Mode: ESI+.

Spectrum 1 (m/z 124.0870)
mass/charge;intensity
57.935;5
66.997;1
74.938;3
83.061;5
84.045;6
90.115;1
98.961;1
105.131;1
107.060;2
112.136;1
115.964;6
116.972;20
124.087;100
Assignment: Likely inorganic or metal-containing ion. Retention time: 9.7 min.

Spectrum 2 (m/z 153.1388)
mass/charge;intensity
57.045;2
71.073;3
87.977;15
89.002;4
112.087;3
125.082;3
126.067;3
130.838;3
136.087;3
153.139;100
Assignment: Composition C9H17N2+; not identified further. This ion alone may not settle the call. Retention time: 10.2 min.

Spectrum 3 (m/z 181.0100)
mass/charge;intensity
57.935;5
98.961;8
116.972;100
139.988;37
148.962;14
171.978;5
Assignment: Likely inorganic or metal-containing ion. Retention time: 9.8 min.

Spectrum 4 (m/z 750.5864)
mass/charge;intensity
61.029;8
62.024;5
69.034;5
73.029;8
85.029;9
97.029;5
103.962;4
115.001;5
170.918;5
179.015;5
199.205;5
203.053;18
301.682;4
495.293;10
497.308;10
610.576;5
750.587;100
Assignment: Tentatively the lipid HexCer 36:1;O2 (C42H81NO8, [M+Na]+). Retention time: 9.9 min.
Assigned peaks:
  61.029 C2H5O2+
  62.024 CH4NO2+
  69.034 C4H5O+
  73.029 C3H5O2+
  85.029 C4H5O2+
  97.029 C5H5O2+
  115.001 C2H4NaO4+
  203.053 C6H12NaO6+
  495.293 C25H44NaO8+
  497.308 C25H46NaO8+
  610.576 C38H76NO4+
  750.587 precursor

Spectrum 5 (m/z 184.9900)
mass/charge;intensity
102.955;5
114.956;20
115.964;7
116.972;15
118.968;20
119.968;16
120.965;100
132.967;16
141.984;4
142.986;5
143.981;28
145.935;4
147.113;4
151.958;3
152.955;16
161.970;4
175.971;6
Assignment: Likely inorganic or metal-containing ion. Retention time: 10.1 min.

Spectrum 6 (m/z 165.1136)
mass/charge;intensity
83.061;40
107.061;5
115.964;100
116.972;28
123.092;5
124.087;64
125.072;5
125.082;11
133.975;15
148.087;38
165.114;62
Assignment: Best ion formula, uncertain: C8H13N4+. Retention time: 10.2 min.
Assigned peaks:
  83.061 C4H7N2+ (loss of C4H6N2)
  107.061 C6H7N2+ (loss of C2H6N2)
  123.092 C7H11N2+ (loss of CH2N2)
  124.087 C6H10N3+ (loss of C2H3N)
  125.082 C5H9N4+ (loss of C3H4)
  148.087 C8H10N3+ (loss of NH3)
  165.114 precursor

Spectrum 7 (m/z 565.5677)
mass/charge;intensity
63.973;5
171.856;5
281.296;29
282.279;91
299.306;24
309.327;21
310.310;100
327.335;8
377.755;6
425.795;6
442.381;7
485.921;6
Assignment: [M+H]+ of C36H72N2O2; probably N-[2-(hexadecanoylamino)ethyl]octadecanamide, CCCCCCCCCCCCCCCCCC(=O)NCCNC(=O)CCCCCCCCCCCCCCC or a near isomer. Retention time: 10.3 min.
Assigned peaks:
  281.296 C18H37N2+
  282.279 C18H36NO+
  299.306 C18H39N2O+
  309.327 C20H41N2+
  310.310 C20H40NO+
Candidates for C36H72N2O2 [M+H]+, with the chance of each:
  0.73 N-[2-(hexadecanoylamino)ethyl]octadecanamide, CCCCCCCCCCCCCCCCCC(=O)NCCNC(=O)CCCCCCCCCCCCCCC
  0.27 other

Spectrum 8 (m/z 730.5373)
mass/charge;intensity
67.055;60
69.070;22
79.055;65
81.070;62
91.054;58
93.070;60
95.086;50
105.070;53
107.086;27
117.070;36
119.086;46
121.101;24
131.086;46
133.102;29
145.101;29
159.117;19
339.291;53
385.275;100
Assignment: Ion C47H72NO5+, likely [M+NH4]+ of C47H68O5; structure open. Likely class: Glycerolipids. Retention time: 9.8 min.
Assigned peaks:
  67.055 C5H7+
  69.070 C5H9+
  79.055 C6H7+
  81.070 C6H9+
  91.054 C7H7+
  93.070 C7H9+
  95.086 C7H11+
  105.070 C8H9+
  107.086 C8H11+
  117.070 C9H9+
  119.086 C9H11+
  121.101 C9H13+
  131.086 C10H11+
  133.102 C10H13+
  145.101 C11H13+
  159.117 C12H15+
  339.291 C21H39O3+
  385.275 C25H37O3+

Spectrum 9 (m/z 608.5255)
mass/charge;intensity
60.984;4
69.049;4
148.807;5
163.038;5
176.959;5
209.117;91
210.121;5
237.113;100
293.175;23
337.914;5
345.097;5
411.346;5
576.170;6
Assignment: Best ion formula, uncertain: C37H70NO5+. Retention time: 10.3 min.
Assigned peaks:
  209.117 C12H17O3+
  237.113 C13H17O4+
  293.175 C17H25O4+
  411.346 C25H47O4+

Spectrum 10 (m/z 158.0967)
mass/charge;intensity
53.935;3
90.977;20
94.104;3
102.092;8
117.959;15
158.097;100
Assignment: Likely inorganic or metal-containing ion. A better scan would help confirm this. Retention time: 10.2 min.

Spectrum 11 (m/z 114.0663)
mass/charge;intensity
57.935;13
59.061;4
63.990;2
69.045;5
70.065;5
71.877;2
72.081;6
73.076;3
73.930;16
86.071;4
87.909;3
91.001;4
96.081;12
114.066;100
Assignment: Ion C4H8N3O+, likely [M+H]+ of C4H7N3O; structure open. Retention time: 10.2 min.

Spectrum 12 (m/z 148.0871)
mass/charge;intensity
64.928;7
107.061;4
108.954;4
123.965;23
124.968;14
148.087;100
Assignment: Best ion formula, uncertain: C8H10N3+. A better scan would help confirm this. Retention time: 10.2 min.

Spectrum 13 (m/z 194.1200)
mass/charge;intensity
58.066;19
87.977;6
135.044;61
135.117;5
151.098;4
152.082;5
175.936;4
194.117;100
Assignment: Low-mass fragments fit 58.066 C3H8N+. No confident formula. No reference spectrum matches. Retention time: 10.2 min.

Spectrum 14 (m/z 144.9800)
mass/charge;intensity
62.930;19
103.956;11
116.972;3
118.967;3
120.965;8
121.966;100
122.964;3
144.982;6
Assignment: Likely inorganic or metal-containing ion. Retention time: 9.7 min.

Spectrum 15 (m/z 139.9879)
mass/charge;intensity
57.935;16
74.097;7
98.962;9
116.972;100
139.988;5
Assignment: Likely inorganic or metal-containing ion. Retention time: 10.1 min.

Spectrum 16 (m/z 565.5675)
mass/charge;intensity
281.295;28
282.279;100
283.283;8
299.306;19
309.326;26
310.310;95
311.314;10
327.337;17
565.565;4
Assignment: [M+H]+ of C36H72N2O2; probably N-[2-(hexadecanoylamino)ethyl]octadecanamide, CCCCCCCCCCCCCCCCCC(=O)NCCNC(=O)CCCCCCCCCCCCCCC or a near isomer. Likely class: Fatty Acyls. Retention time: 9.8 min.
Assigned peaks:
  281.295 C18H37N2+
  282.279 C18H36NO+
  299.306 C18H39N2O+
  309.326 C20H41N2+
  310.310 C20H40NO+
  327.337 C20H43N2O+
  565.565 precursor
Candidates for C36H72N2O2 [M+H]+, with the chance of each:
  0.73 N-[2-(hexadecanoylamino)ethyl]octadecanamide, CCCCCCCCCCCCCCCCCC(=O)NCCNC(=O)CCCCCCCCCCCCCCC
  0.27 other

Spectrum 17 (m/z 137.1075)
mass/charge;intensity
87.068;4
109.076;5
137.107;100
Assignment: Ion C8H13N2+, likely [M+H]+ of C8H12N2; structure open. A better scan would help confirm this. Retention time: 10.2 min.
Assigned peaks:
  109.076 C6H9N2+ (loss of C2H4)
  137.107 precursor
Candidates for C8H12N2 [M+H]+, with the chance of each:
  0.17 2-cyclobutyl-1-methylimidazole, Cn1ccnc1C1CCC1
  0.10 2-Methyl-5-propylpyrazine, CCCc1cnc(C)cn1
  0.03 5-cyclobutyl-1-methylpyrazole, Cn1nccc1C1CCC1
  0.70 other

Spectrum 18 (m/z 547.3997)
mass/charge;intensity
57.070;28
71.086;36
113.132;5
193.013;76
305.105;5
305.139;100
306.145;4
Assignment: Ion C33H55O6+, likely [M+H]+ of C33H54O6; structure open. Likely class: Benzene and substituted derivatives. Retention time: 10.1 min.
Assigned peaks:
  57.070 C4H9+
  71.086 C5H11+
  113.132 C8H17+
  193.013 C9H5O5+
  305.139 C17H21O5+
Candidates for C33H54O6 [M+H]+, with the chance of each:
  0.30 Tris(2-ethylhexyl)trimellitate, CCCCC(CC)COC(=O)c1ccc(C(=O)OCC(CC)CCCC)c(C(=O)OCC(CC)CCCC)c1
  0.12 tris(6-methylheptyl) benzene-1,2,4-tricarboxylate, CC(C)CCCCCOC(=O)c1ccc(C(=O)OCCCCCC(C)C)c(C(=O)OCCCCCC(C)C)c1
  0.11 trioctyl benzene-1,2,4-tricarboxylate, CCCCCCCCOC(=O)c1ccc(C(=O)OCCCCCCCC)c(C(=O)OCCCCCCCC)c1
  0.04 tris(2-ethylhexyl) benzene-1,2,3-tricarboxylate, CCCCC(CC)COC(=O)c1cccc(C(=O)OCC(CC)CCCC)c1C(=O)OCC(CC)CCCC
  0.04 tris(6-methylheptyl) benzene-1,2,3-tricarboxylate, CC(C)CCCCCOC(=O)c1cccc(C(=O)OCCCCCC(C)C)c1C(=O)OCCCCCC(C)C
  0.39 other

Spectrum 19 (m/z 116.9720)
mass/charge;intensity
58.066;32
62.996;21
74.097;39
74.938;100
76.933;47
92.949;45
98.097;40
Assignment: Likely inorganic or metal-containing ion. A better scan would help confirm this. Retention time: 10.3 min.

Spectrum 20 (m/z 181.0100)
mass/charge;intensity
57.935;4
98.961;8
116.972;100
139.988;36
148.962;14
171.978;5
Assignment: Likely inorganic or metal-containing ion. Retention time: 10.3 min.

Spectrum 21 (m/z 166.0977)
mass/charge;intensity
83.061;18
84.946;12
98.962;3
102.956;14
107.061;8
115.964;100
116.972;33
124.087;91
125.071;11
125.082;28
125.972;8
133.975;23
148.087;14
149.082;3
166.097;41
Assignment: Composition C8H12N3O+; not identified further. A better scan would help confirm this. Retention time: 10.2 min.

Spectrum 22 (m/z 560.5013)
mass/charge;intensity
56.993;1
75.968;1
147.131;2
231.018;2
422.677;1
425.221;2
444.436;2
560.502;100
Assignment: Composition C34H67NNaO3+; not identified further. This ion alone may not settle the call. Retention time: 10.3 min.

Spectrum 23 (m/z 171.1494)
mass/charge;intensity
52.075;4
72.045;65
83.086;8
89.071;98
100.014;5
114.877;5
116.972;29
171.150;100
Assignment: [M+H]+ of C9H18N2O; best candidate, uncertain: 3-Cyclohexyl-1,1-dimethylurea, CN(C)C(=O)NC1CCCCC1. Retention time: 9.8 min.
Assigned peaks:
  72.045 C3H6NO+ (loss of C6H13N)
  83.086 C6H11+ (loss of C3H8N2O)
  89.071 C3H9N2O+ (loss of C6H10)
  171.150 precursor
Candidates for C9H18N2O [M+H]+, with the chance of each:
  0.57 3-Cyclohexyl-1,1-dimethylurea, CN(C)C(=O)NC1CCCCC1
  0.43 other

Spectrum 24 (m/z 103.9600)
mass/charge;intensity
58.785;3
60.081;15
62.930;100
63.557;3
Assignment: Likely inorganic or metal-containing ion. A better scan would help confirm this. Retention time: 10.2 min.

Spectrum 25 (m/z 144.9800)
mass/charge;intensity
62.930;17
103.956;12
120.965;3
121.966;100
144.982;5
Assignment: Likely inorganic or metal-containing ion. A better scan would help confirm this. Retention time: 10.2 min.

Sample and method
Sample origin: Mus musculus
MS platform: Q Exactive
Preparation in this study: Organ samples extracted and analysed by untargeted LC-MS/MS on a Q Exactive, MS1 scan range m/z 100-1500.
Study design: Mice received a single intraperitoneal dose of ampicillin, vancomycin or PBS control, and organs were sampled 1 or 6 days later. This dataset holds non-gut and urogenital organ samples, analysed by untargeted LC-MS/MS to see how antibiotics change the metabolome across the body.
Run details: sex: female; material: brain
Data set: ABX 3D Mouse Plates 22-28
